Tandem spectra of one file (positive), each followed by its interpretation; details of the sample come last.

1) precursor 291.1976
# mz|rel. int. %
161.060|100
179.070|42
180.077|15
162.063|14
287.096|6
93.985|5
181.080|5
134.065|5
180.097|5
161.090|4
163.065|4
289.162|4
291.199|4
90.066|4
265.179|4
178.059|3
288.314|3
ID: Tentatively Octinoxate, CCCCC(CC)COC(=O)C=Cc1ccc(OC)cc1 (C18H26O3, [M+H]+). Class: Cinnamic acids and derivatives. This scan alone may not settle the call. tR 437 s.
Structure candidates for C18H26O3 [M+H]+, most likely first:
- Octinoxate, CCCCC(CC)COC(=O)C=Cc1ccc(OC)cc1 (70%)
- octyl 3-(4-methoxyphenyl)prop-2-enoate, CCCCCCCCOC(=O)C=Cc1ccc(OC)cc1 (14%)
- other (16%)

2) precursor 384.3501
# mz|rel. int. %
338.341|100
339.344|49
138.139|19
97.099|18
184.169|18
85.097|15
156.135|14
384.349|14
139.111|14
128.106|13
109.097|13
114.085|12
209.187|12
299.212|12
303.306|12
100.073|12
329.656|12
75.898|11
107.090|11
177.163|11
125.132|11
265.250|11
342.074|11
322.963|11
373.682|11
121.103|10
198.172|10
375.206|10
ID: Ion formula C23H46NO3+; adduct and structure open. Some main peaks are unassigned, so the spectrum may be mixed. tR 439 s.

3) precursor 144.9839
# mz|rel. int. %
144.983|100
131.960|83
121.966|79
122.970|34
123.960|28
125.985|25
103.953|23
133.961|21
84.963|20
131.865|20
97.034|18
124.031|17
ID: Likely inorganic or metal-containing ion. tR 435 s.

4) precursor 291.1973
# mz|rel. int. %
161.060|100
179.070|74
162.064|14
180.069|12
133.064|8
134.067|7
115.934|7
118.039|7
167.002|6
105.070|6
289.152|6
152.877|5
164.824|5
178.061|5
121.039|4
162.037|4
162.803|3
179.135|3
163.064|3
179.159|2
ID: Tentatively Octinoxate, CCCCC(CC)COC(=O)C=Cc1ccc(OC)cc1 (C18H26O3, [M+H]+). Class: Cinnamic acids and derivatives. This scan alone may not settle the call. tR 436 s.
Structure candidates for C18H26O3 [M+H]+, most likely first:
- Octinoxate, CCCCC(CC)COC(=O)C=Cc1ccc(OC)cc1 (69%)
- octyl 3-(4-methoxyphenyl)prop-2-enoate, CCCCCCCCOC(=O)C=Cc1ccc(OC)cc1 (14%)
- other (17%)

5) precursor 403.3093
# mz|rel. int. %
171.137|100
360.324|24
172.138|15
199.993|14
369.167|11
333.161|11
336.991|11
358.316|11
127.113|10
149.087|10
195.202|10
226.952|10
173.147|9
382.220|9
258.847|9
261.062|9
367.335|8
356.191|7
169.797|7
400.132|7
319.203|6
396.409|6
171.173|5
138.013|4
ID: Tentative composition C22H43O6+. Some main peaks are unassigned, so the spectrum may be mixed. tR 453 s.

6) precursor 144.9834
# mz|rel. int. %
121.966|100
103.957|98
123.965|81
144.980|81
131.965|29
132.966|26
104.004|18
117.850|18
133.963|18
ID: Likely inorganic or metal-containing ion. tR 433 s.

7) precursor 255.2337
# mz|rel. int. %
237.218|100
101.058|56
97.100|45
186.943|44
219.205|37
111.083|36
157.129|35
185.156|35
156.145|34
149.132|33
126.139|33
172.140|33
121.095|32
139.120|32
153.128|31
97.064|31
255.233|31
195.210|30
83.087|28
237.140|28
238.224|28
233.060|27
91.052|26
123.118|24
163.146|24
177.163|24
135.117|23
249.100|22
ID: Ion formula C16H31O2+; adduct and structure open. Some main peaks are unassigned, so the spectrum may be mixed. tR 437 s.

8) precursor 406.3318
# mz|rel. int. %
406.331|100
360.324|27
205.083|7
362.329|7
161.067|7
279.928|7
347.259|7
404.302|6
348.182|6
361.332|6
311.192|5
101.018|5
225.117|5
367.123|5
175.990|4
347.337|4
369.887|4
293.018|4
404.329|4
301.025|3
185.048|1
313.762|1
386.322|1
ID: Ion formula C23H45NNaO3+; adduct and structure open. Another ion of the same compound would help confirm this. tR 441 s.

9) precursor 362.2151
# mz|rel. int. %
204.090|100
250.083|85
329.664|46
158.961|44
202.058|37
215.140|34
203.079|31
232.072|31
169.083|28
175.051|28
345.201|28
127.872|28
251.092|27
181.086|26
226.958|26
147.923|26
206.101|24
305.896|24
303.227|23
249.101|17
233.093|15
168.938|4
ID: Ion formula C24H28NO2+; adduct and structure open. Some main peaks are unassigned, so the spectrum may be mixed. tR 452 s.

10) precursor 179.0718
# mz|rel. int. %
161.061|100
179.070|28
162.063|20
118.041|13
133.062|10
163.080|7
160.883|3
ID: Tentatively 4-Methoxycinnamic acid, COc1ccc(C=CC(=O)O)cc1 (C10H10O3, [M+H]+). Class: Cinnamic acids and derivatives. tR 442 s.
Structure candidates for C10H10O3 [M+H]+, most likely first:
- 4-Methoxycinnamic acid, COc1ccc(C=CC(=O)O)cc1 (67%)
- other (33%)

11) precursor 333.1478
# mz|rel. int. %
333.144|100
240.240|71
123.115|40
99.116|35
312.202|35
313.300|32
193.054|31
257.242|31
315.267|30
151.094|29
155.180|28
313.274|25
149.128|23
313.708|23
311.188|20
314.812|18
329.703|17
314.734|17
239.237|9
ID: Ion formula C20H22NaO3+; adduct and structure open. Another ion of the same compound would help confirm this. Some main peaks are unassigned, so the spectrum may be mixed. tR 435 s.

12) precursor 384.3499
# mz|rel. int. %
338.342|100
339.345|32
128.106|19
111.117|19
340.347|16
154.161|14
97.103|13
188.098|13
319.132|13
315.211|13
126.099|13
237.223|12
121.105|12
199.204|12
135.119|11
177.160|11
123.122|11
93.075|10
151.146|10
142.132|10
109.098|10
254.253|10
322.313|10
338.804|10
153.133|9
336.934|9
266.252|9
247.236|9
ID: Ion formula C23H46NO3+; adduct and structure open. Some main peaks are unassigned, so the spectrum may be mixed. tR 440 s.

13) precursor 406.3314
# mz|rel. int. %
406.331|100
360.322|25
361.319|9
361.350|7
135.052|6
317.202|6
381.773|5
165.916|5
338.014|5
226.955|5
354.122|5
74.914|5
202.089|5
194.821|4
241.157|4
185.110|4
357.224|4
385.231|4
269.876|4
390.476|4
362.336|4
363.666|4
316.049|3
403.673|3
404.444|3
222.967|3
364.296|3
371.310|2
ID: Ion formula C23H45NNaO3+; adduct and structure open. Another ion of the same compound would help confirm this. tR 440 s.

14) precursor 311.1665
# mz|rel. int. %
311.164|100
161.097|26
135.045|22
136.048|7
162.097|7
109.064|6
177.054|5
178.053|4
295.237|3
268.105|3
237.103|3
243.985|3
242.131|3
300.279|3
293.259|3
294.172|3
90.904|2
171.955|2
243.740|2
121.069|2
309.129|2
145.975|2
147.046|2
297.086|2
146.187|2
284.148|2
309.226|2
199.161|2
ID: Tentatively Avobenzone, COc1ccc(C(=O)CC(=O)c2ccc(C(C)(C)C)cc2)cc1 (C20H22O3, [M+H]+). Class: Linear 1,3-diarylpropanoids. tR 434 s.
Structure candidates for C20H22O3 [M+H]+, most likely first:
- Avobenzone, COc1ccc(C(=O)CC(=O)c2ccc(C(C)(C)C)cc2)cc1 (56%)
- 1-(3-tert-butylphenyl)-3-(4-methoxyphenyl)propane-1,3-dione, COc1ccc(C(=O)CC(=O)c2cccc(C(C)(C)C)c2)cc1 (9%)
- other (35%)

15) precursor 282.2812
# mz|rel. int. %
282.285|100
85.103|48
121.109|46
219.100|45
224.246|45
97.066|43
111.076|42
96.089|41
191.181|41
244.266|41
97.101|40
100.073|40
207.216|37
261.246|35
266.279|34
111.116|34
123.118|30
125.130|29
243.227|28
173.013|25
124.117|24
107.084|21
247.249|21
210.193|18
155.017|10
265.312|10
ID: Unassigned. tR 443 s.

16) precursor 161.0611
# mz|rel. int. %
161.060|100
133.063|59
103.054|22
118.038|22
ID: Ion formula C10H9O2+; adduct and structure open. This scan alone may not settle the call. tR 442 s.

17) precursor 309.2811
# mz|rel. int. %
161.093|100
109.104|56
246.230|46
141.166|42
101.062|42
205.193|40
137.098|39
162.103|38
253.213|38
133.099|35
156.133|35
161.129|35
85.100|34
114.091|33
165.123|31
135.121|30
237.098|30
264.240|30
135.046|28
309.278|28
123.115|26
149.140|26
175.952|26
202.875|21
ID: Ion formula C20H37O2+; adduct and structure open. This scan alone may not settle the call. Some main peaks are unassigned, so the spectrum may be mixed. tR 446 s.

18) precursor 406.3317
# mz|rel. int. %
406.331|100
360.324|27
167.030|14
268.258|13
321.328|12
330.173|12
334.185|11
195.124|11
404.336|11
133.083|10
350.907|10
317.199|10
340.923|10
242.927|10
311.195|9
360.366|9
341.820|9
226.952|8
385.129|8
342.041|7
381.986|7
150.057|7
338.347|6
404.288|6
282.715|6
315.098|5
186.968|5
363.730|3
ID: Ion formula C23H45NNaO3+; adduct and structure open. Another ion of the same compound would help confirm this. tR 438 s.

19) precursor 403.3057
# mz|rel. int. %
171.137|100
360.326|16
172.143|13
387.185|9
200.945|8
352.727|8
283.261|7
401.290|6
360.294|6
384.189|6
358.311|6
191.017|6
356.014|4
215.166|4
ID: [M+H]+ of C22H42O6; a weak lead is Triethylene glycol bis(2-ethylhexanoate), CCCCC(CC)C(=O)OCCOCCOCCOC(=O)C(CC)CCCC or something close to it. This scan alone may not settle the call. tR 450 s.
Structure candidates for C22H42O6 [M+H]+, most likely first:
- Triethylene glycol bis(2-ethylhexanoate), CCCCC(CC)C(=O)OCCOCCOCCOC(=O)C(CC)CCCC (11%)
- other (89%)

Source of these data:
Sample origin: Homo sapiens
MS platform: maXis
Clinical group: healthy
Extract: ethanol-water (1:1)
Material: hand skin swab
Method: C18 reverse phase, ESI positive, maXis
Title: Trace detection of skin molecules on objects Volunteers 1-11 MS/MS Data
